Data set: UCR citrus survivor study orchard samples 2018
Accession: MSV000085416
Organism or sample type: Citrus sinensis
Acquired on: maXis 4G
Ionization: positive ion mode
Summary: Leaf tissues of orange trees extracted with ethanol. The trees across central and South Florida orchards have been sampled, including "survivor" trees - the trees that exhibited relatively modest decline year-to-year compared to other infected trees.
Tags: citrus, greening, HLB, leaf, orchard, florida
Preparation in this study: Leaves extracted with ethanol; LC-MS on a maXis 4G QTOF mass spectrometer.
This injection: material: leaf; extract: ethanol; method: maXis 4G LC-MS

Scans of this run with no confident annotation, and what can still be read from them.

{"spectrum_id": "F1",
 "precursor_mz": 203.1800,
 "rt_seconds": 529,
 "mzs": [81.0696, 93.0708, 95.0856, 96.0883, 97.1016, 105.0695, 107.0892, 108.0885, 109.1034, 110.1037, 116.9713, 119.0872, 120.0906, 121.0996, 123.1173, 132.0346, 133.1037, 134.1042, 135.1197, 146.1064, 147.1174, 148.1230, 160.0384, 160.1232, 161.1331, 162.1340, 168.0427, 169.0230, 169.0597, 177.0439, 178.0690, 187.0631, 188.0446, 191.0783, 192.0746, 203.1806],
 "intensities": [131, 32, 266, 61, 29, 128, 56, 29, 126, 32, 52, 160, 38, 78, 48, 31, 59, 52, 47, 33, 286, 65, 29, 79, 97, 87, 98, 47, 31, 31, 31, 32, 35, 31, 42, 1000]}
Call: The ion is C15H23+. This scan alone may not settle the call.

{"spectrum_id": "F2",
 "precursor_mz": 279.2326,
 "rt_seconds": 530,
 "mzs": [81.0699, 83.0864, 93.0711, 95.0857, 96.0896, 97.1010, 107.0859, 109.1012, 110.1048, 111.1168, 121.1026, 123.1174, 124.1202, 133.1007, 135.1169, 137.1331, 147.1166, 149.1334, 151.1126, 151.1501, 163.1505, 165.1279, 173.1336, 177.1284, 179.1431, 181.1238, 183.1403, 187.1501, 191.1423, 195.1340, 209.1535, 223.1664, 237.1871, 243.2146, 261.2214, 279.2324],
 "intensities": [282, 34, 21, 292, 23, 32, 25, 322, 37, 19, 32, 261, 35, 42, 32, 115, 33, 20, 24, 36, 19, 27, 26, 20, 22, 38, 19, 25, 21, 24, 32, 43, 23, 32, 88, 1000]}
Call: Likely the lipid FA 18:3 (C18H30O2, [M+H]+). Confidence 0.82.
Peaks: 279.2324 C18H31O2+ precursor; 261.2214 C18H29O+ (loss of H2O); 209.1535 C13H21O2+ (loss of C5H10); 191.1423 C13H19O+ (loss of C5H12O); 179.1431 C12H19O+; 165.1279 C11H17O+; 151.1126 C10H15O+; 149.1334 C11H17+; 147.1166 C11H15+; 137.1331 C10H17+; 135.1169 C10H15+; 133.1007 C10H13+; 123.1174 C9H15+; 111.1168 C8H15+; 109.1012 C8H13+; 107.0859 C8H11+; 97.1010 C7H13+; 95.0857 C7H11+; 83.0864 C6H11+; 81.0699 C6H9+

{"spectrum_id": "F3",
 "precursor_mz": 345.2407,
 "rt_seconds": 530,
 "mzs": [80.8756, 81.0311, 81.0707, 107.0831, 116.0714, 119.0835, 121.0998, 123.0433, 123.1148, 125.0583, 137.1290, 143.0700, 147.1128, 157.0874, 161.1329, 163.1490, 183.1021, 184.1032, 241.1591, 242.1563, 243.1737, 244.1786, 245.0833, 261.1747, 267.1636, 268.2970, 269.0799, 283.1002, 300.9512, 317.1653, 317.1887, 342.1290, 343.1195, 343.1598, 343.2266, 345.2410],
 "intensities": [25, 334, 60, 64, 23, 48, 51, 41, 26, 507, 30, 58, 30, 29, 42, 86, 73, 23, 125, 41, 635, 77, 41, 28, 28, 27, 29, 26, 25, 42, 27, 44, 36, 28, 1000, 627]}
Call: The ion is C20H34NaO3+.

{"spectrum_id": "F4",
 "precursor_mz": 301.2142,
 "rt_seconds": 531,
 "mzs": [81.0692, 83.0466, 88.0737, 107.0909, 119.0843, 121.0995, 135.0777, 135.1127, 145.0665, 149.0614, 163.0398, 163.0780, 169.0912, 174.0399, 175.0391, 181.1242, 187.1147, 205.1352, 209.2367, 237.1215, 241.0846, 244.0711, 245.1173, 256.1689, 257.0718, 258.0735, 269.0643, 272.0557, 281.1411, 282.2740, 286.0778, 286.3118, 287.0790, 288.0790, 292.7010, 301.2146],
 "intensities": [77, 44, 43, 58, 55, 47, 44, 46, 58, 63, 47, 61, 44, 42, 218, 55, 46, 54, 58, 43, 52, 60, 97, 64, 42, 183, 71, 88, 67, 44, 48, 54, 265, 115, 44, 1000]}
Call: The ion is C18H30NaO2+. Another ion of the same compound would help confirm this.

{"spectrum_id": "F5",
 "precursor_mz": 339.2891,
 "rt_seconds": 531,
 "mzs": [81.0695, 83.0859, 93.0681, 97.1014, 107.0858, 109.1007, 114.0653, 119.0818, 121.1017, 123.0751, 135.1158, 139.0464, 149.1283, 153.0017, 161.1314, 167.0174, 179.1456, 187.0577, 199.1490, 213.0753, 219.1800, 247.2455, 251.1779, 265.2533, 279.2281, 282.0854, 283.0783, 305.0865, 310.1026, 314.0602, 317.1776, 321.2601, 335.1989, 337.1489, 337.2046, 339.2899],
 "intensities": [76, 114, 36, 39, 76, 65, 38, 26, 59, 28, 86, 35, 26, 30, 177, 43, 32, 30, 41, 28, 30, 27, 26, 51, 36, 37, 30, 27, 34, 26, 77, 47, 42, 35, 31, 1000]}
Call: Best ion formula, uncertain: C21H39O3+.

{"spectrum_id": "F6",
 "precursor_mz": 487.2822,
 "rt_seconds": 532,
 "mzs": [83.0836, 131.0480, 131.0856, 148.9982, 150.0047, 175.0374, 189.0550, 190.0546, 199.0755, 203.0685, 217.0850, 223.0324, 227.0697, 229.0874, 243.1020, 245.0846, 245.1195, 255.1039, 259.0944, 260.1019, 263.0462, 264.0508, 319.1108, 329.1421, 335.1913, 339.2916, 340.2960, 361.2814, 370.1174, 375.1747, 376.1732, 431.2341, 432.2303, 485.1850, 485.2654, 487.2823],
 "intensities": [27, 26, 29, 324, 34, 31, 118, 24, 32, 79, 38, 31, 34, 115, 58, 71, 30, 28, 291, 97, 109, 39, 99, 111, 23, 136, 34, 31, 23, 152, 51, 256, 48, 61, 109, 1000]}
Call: Best ion formula, uncertain: C23H45NaO7P+. This scan alone may not settle the call.

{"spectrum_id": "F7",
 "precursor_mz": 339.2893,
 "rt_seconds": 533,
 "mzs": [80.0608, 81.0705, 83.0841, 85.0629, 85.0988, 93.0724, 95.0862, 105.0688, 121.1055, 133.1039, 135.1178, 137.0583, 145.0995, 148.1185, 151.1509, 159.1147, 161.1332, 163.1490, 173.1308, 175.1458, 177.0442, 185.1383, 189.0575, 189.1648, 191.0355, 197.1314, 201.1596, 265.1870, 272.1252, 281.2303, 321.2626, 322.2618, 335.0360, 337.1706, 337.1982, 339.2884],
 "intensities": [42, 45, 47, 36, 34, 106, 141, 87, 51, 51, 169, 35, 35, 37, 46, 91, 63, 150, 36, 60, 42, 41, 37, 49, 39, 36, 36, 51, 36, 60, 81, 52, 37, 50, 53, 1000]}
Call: Best ion formula, uncertain: C21H39O3+.

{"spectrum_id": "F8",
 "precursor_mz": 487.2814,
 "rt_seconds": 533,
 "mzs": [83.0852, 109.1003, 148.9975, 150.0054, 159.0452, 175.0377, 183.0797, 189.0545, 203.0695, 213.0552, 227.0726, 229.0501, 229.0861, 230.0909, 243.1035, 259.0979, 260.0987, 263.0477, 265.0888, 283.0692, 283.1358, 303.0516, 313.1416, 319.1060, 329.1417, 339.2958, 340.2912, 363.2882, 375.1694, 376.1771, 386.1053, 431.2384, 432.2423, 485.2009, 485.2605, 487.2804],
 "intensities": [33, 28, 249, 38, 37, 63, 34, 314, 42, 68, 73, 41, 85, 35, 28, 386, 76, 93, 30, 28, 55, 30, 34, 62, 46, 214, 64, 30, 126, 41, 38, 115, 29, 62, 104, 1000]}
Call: Best ion formula, uncertain: C23H45NaO7P+. This scan alone may not settle the call.

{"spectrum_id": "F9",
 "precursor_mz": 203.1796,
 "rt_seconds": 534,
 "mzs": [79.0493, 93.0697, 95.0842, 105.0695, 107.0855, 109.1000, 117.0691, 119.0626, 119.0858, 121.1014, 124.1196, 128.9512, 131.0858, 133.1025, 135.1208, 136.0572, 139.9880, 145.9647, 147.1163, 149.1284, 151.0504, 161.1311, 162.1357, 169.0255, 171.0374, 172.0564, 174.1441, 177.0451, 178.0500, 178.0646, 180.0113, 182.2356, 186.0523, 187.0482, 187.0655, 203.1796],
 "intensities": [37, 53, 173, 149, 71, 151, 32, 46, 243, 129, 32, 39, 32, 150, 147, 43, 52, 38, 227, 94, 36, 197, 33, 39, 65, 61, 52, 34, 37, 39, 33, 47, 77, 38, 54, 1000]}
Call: The ion is C15H23+.

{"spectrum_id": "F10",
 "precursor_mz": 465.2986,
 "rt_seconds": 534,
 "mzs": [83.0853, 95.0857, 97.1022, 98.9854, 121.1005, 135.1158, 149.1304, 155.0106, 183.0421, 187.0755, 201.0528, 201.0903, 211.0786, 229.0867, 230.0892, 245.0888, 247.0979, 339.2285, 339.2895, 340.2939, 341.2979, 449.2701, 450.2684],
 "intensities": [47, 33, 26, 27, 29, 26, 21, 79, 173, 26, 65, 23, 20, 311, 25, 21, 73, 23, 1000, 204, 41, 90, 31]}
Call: [M+H]+ of C23H45O7P; a weak lead is CCCCCCCCC=CCCCCCCCC(=O)OCC(O)COP(=O)(O)OCC or something close to it. Confidence 0.50.
Candidates for C23H45O7P [M+H]+, with the chance of each: CCCCCCCCC=CCCCCCCCC(=O)OCC(O)COP(=O)(O)OCC (14%); CCCCCCCCC=CCCCCCCCC(=O)OCC(O)COP(=O)(OC)OC (8%); something else (78%)
Peaks: 339.2895 C21H39O3+; 201.0528 C5H14O6P+; 183.0421 C5H12O5P+; 155.0106 C3H8O5P+; 83.0853 C6H11+

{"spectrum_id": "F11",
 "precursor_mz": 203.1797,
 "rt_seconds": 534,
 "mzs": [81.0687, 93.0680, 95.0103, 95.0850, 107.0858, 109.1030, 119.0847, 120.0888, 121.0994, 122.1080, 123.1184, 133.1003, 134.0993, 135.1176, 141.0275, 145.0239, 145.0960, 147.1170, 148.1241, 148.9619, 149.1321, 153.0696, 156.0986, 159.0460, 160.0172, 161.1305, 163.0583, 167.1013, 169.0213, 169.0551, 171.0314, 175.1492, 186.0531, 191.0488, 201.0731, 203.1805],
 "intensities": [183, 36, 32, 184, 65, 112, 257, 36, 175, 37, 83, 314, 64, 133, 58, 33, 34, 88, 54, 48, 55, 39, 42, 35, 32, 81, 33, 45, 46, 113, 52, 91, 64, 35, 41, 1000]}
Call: The ion is C15H23+.

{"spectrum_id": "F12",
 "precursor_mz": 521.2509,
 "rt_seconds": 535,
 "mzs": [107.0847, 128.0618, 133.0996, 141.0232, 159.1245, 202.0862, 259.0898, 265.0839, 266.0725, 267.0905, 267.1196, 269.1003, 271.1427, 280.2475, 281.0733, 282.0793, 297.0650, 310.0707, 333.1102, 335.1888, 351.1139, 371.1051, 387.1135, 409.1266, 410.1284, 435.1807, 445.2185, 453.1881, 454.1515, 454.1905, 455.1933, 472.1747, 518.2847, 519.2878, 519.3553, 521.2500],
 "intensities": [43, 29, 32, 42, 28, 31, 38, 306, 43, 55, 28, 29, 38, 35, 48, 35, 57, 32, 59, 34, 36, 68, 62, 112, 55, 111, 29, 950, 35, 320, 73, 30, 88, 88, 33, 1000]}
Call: Best ion formula, uncertain: C29H38NaO7+. Confidence 0.87.
Peaks: 521.2500 C29H38NaO7+ precursor; 453.1881 C24H30NaO7+ (loss of C5H8); 409.1266 C21H22NaO7+; 333.1102 C19H18NaO4+; 265.0839 C15H14NaO3+; 107.0847 C8H11+

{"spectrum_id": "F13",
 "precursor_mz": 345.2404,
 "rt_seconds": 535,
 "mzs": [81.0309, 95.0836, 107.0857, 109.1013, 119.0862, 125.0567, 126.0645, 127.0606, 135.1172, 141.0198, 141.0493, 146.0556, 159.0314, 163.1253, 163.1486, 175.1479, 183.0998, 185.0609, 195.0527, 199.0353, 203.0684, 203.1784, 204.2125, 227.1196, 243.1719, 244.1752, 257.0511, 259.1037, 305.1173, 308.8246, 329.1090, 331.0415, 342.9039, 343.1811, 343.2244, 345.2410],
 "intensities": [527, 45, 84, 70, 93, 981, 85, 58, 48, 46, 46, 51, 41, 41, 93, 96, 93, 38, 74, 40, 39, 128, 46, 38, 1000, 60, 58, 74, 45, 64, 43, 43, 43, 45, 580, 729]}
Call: Likely formula C20H34O3 ([M+Na]+, ion C20H34NaO3+). Confidence 0.81.
Candidates for C20H34O3 [M+Na]+, with the chance of each: CC(C)CC(=O)OC1CC2(C)OC(C)(C)C1CC1C(C)CCC12 (11%); CC1=CCC2(C)CCC(O)(C(C)C)C2C(OC(=O)CC(C)C)C1 (5%); CCC(C)C(=O)OC(C)(C)C12CC3CC(C1)C(C(C)(C)O)(C3)C2 (4%); something else (80%)
Peaks: 345.2410 C20H34NaO3+ precursor; 243.1719 C15H24NaO+; 203.1784 C15H23+; 183.0998 C8H16NaO3+; 175.1479 C13H19+; 163.1486 C12H19+; 135.1172 C10H15+; 125.0567 C5H10NaO2+; 119.0862 C9H11+; 109.1013 C8H13+; 107.0857 C8H11+; 81.0309 C3H6NaO+

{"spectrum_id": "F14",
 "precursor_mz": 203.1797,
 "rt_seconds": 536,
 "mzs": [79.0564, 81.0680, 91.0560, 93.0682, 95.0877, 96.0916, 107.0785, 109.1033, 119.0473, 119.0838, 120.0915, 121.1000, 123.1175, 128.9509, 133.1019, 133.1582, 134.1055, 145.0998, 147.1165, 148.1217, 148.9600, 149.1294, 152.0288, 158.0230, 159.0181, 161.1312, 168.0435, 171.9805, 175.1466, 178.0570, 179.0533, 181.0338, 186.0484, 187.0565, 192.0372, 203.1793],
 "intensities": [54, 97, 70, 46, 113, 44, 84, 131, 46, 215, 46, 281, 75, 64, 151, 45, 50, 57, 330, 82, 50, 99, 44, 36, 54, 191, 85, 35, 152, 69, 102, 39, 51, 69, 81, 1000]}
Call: The ion is C15H23+.

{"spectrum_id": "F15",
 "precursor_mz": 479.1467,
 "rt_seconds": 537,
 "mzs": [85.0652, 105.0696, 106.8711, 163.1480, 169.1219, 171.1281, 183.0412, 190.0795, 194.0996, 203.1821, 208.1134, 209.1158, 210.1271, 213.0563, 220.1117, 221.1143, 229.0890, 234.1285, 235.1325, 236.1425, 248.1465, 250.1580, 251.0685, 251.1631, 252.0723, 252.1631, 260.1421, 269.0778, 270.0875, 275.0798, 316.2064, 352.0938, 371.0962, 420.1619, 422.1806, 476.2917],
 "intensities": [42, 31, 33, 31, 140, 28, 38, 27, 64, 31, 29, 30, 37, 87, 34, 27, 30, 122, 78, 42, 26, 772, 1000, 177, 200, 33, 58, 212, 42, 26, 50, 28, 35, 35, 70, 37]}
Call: Best ion formula, uncertain: C25H23N2O8+. This scan alone may not settle the call.

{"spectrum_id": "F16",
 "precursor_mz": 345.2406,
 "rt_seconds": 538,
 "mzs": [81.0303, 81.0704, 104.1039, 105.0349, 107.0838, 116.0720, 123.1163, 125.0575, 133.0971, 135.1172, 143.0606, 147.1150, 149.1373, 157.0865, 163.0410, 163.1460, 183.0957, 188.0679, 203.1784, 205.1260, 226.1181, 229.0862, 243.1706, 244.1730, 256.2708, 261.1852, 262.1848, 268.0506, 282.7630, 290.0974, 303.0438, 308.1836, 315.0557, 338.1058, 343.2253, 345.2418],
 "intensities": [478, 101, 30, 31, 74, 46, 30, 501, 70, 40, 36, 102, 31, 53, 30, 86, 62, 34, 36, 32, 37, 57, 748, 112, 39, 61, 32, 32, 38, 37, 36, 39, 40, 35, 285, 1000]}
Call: Likely formula C20H34O3 ([M+Na]+, ion C20H34NaO3+). Confidence 0.81.
Candidates for C20H34O3 [M+Na]+, with the chance of each: CC(C)CC(=O)OC1CC2(C)OC(C)(C)C1CC1C(C)CCC12 (11%); CC1=CCC2(C)CCC(O)(C(C)C)C2C(OC(=O)CC(C)C)C1 (5%); CCC(C)C(=O)OC(C)(C)C12CC3CC(C1)C(C(C)(C)O)(C3)C2 (4%); something else (80%)
Peaks: 345.2418 C20H34NaO3+ precursor; 261.1852 C17H25O2+ (loss of C3H9NaO); 243.1706 C15H24NaO+; 203.1784 C15H23+; 157.0865 C8H13O3+; 135.1172 C10H15+; 125.0575 C5H10NaO2+; 123.1163 C9H15+; 81.0704 C6H9+; 81.0303 C3H6NaO+
